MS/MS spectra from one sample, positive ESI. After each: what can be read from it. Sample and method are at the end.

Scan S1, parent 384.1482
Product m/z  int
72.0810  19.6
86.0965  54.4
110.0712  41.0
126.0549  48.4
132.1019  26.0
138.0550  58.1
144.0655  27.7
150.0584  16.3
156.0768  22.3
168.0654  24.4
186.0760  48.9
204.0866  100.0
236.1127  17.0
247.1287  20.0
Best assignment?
Precursor loses C6H12O6 to 204.0866. Fragments with one fitting formula: 144.0655 C6H10NO3+, 86.0965 C5H12N+, 72.0810 C4H10N+. It comes off at 0.4 min.

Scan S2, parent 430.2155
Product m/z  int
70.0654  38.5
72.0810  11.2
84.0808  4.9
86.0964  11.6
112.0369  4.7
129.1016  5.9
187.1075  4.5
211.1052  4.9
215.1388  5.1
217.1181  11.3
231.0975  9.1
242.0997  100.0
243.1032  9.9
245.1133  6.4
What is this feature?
Fragments with one fitting formula: 86.0964 C5H12N+, 72.0810 C4H10N+, 70.0654 C4H8N+. It comes off at 0.6 min.

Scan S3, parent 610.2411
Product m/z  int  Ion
50.0623  5.2
75.9774  6.0
84.0446  13.2  C4H6NO+
96.0441  6.4  C5H6NO+
126.0550  100.0  C6H8NO2+
138.0548  49.3  C7H8NO2+
140.0681  90.6
150.0552  27.8  C8H8NO2+
168.0652  71.2  C8H10NO3+
191.8952  6.1
204.0866  34.7  C8H14NO5+
210.0758  43.1  C10H12NO4+
363.0726  9.0
What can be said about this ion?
Ion formula probably C24H40N3O15+. Confidence 0.55. It comes off at 0.8 min.
Chance of each structure: Triacetylchitotriose, CC(=O)NC1C(O)OC(CO)C(OC2OC(CO)C(OC3OC(CO)C(O)C(O)C3NC(C)=O)C(O)C2NC(C)=O)C1O as [M+H-H2O]+: 0.22; (DAG)(NAM)-A, CC(=O)NC1C(OC2C(CO)OC(O)C(NC(C)=O)C2OC(C)C(=O)NC(C)C(=O)O)OC(COC(C)=O)C(O)C1O as [M+H]+: 0.03; none of these: 0.75

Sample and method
Organism: Mus musculus
Instrument: Q Exactive
Material: feces
Method: C18 UHPLC, Q Exactive, positive mode
Strain: C57BL/6N
Project: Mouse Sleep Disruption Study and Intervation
